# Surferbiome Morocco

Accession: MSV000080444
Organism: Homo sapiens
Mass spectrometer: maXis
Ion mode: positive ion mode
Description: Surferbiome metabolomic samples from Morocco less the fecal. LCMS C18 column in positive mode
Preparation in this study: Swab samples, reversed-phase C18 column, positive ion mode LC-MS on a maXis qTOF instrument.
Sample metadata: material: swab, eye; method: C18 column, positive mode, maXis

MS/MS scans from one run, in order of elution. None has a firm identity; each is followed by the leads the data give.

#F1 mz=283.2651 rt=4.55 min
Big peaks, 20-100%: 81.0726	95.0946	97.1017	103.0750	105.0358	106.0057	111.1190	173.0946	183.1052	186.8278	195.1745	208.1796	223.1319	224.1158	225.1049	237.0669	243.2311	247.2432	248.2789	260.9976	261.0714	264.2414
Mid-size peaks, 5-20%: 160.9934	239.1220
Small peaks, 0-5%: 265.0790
Tentative composition C18H35O2+. Some main peaks are unassigned, so the spectrum may be mixed.

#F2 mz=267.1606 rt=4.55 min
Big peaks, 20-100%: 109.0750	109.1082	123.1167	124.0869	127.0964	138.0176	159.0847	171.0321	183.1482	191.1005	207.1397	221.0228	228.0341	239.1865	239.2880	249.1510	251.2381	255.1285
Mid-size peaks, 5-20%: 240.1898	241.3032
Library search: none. Formula: undetermined. Precursor loses H2O to 249.1510, C2H4O2 to 207.1397.

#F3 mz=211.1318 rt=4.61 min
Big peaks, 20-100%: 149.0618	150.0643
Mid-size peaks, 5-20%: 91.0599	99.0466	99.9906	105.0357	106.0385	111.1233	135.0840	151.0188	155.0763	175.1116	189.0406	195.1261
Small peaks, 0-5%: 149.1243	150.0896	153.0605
Likely formula C12H18O3 ([M+H]+, ion C12H19O3+). This scan alone may not settle the call.
Annotated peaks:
m/z 99.0466 C5H7O2+
m/z 105.0357 C7H5O+
m/z 149.0618 C9H9O2+
m/z 175.1116 C12H15O+

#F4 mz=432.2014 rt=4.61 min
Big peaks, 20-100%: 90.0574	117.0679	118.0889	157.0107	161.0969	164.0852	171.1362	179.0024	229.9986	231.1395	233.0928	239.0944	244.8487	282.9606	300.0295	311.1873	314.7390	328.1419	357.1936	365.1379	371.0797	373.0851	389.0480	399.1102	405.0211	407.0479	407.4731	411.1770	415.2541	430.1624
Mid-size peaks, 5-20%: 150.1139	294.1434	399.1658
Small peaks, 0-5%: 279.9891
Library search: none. Formula: undetermined. Fragments with one fitting formula: 118.0889 C5H12NO2+, 90.0574 C3H8NO2+.

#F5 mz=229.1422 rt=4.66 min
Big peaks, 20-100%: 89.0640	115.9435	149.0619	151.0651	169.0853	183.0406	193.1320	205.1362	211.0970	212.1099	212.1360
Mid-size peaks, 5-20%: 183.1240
Tentative composition C12H21O4+. This scan alone may not settle the call. Some main peaks are unassigned, so the spectrum may be mixed.

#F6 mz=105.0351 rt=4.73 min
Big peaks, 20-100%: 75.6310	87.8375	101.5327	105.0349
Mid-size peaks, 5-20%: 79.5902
Tentative composition C7H5O+. Possibly formed in the source. Some main peaks are unassigned, so the spectrum may be mixed.

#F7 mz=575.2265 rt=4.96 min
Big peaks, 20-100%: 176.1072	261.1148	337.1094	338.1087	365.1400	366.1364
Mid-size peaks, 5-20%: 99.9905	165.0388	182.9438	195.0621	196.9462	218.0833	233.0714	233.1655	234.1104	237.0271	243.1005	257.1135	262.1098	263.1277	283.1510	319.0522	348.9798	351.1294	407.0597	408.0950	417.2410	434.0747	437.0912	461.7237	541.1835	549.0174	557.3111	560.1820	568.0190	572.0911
Tentative composition C31H36NaO9+. This scan alone may not settle the call.

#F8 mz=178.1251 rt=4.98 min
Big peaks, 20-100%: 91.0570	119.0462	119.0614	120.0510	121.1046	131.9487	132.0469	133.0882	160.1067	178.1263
Tentative composition C11H16NO+. This scan alone may not settle the call. Some main peaks are unassigned, so the spectrum may be mixed.

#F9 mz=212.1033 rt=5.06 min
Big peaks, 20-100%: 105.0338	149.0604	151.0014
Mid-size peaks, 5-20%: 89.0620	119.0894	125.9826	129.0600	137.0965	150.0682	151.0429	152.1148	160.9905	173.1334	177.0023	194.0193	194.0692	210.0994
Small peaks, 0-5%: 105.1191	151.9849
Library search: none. Candidate ion formulas, none certain: C9H14N3O3+ (47% of fragment height). Fragments with one fitting formula: 89.0620 C4H9O2+.

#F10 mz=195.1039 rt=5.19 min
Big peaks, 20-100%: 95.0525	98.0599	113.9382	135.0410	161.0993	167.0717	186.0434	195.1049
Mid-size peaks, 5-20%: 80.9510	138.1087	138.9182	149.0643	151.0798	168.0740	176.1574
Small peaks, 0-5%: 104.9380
Likely formula C11H14O3 ([M+H]+, ion C11H15O3+).

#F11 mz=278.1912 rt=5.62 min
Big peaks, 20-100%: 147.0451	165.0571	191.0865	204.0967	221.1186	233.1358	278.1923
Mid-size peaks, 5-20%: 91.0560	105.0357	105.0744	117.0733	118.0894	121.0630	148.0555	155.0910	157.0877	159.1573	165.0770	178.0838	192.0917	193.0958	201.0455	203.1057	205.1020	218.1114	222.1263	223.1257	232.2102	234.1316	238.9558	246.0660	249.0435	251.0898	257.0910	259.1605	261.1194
Tentative composition C20H24N+.

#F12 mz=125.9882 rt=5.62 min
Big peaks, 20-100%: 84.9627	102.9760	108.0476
Reads as calcium adduct ion (CaC3H4NO2+).

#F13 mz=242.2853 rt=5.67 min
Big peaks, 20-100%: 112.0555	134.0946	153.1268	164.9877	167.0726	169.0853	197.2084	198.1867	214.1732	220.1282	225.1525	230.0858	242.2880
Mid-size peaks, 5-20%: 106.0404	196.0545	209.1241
Tentative composition C16H36N+. Some main peaks are unassigned, so the spectrum may be mixed.

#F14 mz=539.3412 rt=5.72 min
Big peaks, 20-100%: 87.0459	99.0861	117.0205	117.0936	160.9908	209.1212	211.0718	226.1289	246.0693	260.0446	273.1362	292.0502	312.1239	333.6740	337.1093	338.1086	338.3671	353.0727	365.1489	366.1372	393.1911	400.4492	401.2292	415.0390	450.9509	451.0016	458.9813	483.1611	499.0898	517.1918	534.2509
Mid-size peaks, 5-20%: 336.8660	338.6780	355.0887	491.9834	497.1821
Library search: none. Formula: undetermined. Fragments with one fitting formula: 117.0936 C6H13O2+, 87.0459 C4H7O2+.

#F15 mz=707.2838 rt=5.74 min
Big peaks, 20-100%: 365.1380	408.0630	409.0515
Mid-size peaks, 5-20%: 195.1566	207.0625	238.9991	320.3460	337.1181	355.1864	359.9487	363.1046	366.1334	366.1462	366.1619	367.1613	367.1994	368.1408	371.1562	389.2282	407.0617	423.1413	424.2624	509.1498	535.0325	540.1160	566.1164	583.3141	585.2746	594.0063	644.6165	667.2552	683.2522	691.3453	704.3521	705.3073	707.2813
Tentative composition C40H44NaO10+. Another ion of the same compound would help confirm this.
Annotated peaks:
m/z 207.0625 C9H12NaO4+
m/z 337.1181 C13H21O10+
m/z 367.1994 C16H31O9+
m/z 707.2813 C40H44NaO10+ precursor

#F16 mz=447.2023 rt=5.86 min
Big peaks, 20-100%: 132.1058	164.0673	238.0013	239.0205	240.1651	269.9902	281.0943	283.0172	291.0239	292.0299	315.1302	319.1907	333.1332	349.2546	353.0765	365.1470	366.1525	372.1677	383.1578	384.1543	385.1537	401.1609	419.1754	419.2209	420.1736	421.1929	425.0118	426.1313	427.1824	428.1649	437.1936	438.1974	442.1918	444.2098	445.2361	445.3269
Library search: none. Formula: undetermined. Precursor loses C2H6O to 401.1609, C2H5NO2 to 372.1677.
